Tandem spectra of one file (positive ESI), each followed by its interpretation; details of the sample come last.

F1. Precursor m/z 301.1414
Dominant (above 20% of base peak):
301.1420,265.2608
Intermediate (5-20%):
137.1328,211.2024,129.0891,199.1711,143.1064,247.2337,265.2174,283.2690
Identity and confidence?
Best ion formula, uncertain: C16H22NaO4+. A better scan would help confirm this. Retention 4.7 min.

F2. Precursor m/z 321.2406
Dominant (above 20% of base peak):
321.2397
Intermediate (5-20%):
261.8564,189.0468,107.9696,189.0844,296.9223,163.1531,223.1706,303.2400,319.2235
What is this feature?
Best ion formula, uncertain: C20H33O3+. A better scan would help confirm this. Retention 4.8 min.

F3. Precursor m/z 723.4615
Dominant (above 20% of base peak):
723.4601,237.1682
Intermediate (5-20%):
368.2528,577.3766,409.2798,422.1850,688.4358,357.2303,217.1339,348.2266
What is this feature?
Best ion formula, uncertain: C35H72KO12+. This ion alone may not settle the call. Retention 4.9 min.

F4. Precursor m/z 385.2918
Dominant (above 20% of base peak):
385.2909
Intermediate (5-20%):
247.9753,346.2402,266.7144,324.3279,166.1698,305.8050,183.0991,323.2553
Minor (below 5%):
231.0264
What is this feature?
Ion formula C20H42NaO5+; adduct and structure open. This ion alone may not settle the call. Retention 4.9 min.

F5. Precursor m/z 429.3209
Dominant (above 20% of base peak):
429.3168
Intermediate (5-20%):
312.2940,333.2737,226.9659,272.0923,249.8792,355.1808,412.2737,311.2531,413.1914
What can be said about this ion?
Best ion formula, uncertain: C24H45O6+. A better scan would help confirm this. Retention 4.9 min.

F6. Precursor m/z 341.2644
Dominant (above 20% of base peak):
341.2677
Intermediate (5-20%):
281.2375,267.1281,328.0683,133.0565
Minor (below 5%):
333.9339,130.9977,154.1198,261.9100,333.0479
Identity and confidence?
Ion formula C18H38NaO4+; adduct and structure open. This ion alone may not settle the call. Retention 4.9 min.

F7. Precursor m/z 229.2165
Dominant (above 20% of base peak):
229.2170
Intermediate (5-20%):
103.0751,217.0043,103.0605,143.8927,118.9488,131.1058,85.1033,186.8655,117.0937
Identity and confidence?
Ion C14H29O2+, likely [M+H]+ of C14H28O2; structure open. Retention 5.1 min.

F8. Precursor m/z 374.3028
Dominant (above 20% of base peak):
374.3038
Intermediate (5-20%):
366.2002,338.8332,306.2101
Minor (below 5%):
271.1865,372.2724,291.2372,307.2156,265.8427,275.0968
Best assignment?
Ion formula C22H41NNaO2+; adduct and structure open. This ion alone may not settle the call. Retention 5.1 min.

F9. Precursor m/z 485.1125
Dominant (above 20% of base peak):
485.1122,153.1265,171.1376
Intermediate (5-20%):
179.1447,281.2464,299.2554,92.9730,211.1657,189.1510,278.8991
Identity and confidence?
Ion formula C23H21F3N2NaO3S+; adduct and structure open. This ion alone may not settle the call. Retention 5.1 min.

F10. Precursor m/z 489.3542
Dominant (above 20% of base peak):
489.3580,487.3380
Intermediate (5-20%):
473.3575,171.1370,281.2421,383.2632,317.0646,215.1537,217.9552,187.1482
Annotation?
Best ion formula, uncertain: C30H49O5+. A better scan would help confirm this. Retention 5.1 min.

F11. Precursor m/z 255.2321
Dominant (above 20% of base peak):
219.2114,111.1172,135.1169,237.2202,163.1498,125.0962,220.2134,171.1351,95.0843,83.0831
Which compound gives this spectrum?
Ion formula C16H31O2+; adduct and structure open. Retention 5.2 min.

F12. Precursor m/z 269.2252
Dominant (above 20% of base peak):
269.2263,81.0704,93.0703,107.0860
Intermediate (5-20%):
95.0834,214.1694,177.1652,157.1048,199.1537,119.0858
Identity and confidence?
Best ion formula, uncertain: C20H29+. Retention 5.2 min.
Possible structures for C20H28 [M+H]+ (probability): Anhydrovitamin A, C=CC(C)=CC=CC(C)=CC=C1C(C)=CCCC1(C)C: 0.11; something else: 0.89
Fragment ions: 269.2263 = precursor; 119.0858 = C9H11+; 107.0860 = C8H11+; 95.0834 = C7H11+; 93.0703 = C7H9+; 81.0704 = C6H9+

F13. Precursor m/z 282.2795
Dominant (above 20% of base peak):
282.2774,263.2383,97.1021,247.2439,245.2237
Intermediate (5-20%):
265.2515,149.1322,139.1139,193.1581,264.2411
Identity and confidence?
Best ion formula, uncertain: C18H36NO+. Retention 5.2 min.

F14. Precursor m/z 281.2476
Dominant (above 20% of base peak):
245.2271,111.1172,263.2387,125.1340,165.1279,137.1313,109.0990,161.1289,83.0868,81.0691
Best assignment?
Ion formula C18H33O2+; adduct and structure open. Retention 5.3 min.
Fragment ions: 245.2271 = C18H29+ loss of 2 H2O; 165.1279 = C11H17O+; 137.1313 = C10H17+; 111.1172 = C8H15+; 109.0990 = C8H13+; 83.0868 = C6H11+; 81.0691 = C6H9+

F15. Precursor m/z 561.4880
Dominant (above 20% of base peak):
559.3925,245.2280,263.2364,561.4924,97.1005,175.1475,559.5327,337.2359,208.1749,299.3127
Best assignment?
Best ion formula, uncertain: C36H65O4+. Retention 5.3 min.

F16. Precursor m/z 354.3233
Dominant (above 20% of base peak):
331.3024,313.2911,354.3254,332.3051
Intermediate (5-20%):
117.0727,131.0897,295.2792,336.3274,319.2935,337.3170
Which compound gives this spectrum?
Formula: undetermined. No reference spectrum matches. Retention 5.3 min.

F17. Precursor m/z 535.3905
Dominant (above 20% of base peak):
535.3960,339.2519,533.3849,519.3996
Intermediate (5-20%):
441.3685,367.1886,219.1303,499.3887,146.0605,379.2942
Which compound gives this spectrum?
Formula: undetermined. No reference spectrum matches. Retention 5.3 min.

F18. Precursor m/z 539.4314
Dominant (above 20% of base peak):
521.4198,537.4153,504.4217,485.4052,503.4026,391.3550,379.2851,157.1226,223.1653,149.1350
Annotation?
Best ion formula, uncertain: C32H59O6+. A better scan would help confirm this. Retention 5.3 min.

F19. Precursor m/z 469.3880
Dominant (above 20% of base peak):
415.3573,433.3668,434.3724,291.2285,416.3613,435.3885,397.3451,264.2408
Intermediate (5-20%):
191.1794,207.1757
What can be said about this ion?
Best ion formula, uncertain: C28H53O5+. A better scan would help confirm this. Retention 5.4 min.
Fragment ions: 433.3668 = C28H49O3+ loss of 2 H2O; 415.3573 = C28H47O2+ loss of 3 H2O; 397.3451 = C28H45O+ loss of H8O4; 191.1794 = C14H23+

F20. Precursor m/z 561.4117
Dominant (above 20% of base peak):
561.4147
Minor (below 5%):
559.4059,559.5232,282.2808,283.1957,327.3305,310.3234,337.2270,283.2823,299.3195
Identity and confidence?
Best ion formula, uncertain: C32H58NaO6+. A better scan would help confirm this. Retention 5.4 min.

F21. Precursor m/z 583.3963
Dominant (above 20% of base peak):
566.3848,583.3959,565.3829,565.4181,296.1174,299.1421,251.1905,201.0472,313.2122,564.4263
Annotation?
Best ion formula, uncertain: C34H56NaO6+. This ion alone may not settle the call. Much of the strong signal is not assigned to this ion. Retention 5.4 min.

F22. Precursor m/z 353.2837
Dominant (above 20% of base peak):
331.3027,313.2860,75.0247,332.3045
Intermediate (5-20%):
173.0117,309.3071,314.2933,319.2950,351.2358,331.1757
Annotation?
Mass differences fit H2S to 319.2950. Formula: undetermined. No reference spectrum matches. Retention 5.4 min.

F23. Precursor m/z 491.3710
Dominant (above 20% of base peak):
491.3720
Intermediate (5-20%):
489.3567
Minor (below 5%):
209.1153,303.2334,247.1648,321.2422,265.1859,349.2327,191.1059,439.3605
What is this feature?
Best ion formula, uncertain: C30H51O5+. A better scan would help confirm this. Retention 5.5 min.

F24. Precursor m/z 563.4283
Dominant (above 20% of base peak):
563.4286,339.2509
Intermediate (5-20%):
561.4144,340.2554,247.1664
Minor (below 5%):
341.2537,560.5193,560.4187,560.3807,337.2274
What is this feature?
Ion C32H60NaO6+, likely [M+Na]+ of C32H60O6; structure open. Retention 5.5 min.

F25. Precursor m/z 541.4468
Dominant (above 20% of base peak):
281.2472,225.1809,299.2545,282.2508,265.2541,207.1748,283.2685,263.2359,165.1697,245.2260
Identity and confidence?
Best ion formula, uncertain: C32H61O6+. A better scan would help confirm this. Retention 5.5 min.
Fragment ions: 299.2545 = C18H35O3+; 281.2472 = C18H33O2+; 265.2541 = C18H33O+; 263.2359 = C18H31O+; 245.2260 = C18H29+; 207.1748 = C14H23O+

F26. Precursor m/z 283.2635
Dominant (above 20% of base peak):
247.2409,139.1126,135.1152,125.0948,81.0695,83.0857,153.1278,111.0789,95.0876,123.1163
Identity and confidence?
Mass differences fit 2 H2O to 247.2409. By mass alone: 139.1126 C9H15O+, 83.0857 C6H11+. Formula: undetermined. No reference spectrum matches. Retention 5.5 min.

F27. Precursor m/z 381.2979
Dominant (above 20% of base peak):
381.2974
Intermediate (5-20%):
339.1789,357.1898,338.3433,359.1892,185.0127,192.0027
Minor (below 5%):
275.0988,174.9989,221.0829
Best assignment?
Ion formula C21H42NaO4+; adduct and structure open. This ion alone may not settle the call. Retention 5.5 min.

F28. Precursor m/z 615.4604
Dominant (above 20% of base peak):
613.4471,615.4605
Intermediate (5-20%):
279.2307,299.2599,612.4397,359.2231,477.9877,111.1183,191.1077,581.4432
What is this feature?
Best ion formula, uncertain: C36H64NaO6+. A better scan would help confirm this. Retention 5.5 min.

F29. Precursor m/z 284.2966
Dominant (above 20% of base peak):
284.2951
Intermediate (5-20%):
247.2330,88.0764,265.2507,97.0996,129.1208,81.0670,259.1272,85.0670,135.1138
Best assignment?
Best ion formula, uncertain: C18H38NO+. A better scan would help confirm this. Retention 5.5 min.

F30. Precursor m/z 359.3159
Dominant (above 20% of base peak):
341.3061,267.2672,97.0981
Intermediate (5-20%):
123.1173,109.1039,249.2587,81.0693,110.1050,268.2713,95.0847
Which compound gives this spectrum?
Likely the lipid MG 18:0 (C21H42O4, [M+H]+). Retention 5.6 min.
Fragment ions: 341.3061 = C21H41O3+ loss of H2O; 267.2672 = C18H35O+ loss of C3H8O3; 249.2587 = C18H33+; 123.1173 = C9H15+; 95.0847 = C7H11+; 81.0693 = C6H9+

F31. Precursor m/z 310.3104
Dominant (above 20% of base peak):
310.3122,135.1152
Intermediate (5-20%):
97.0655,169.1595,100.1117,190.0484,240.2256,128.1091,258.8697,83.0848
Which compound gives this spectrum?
Best ion formula, uncertain: C20H40NO+. Retention 5.6 min.

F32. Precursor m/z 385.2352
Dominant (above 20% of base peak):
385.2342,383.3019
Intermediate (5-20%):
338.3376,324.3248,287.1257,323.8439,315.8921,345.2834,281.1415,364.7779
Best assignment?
Ion formula C22H34NaO4+; adduct and structure open. This ion alone may not settle the call. Retention 5.6 min.

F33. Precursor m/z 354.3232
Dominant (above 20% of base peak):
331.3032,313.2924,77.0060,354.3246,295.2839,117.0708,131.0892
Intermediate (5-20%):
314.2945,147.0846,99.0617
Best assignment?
Formula: undetermined. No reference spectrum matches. Retention 5.7 min.

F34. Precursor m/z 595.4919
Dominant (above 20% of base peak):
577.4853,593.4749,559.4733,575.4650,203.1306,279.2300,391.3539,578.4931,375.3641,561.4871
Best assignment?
Best ion formula, uncertain: C36H67O6+. Retention 5.7 min.

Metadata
Sample origin: Homo sapiens
Instrument: maXis
Study: DrugMetabolism
Accession: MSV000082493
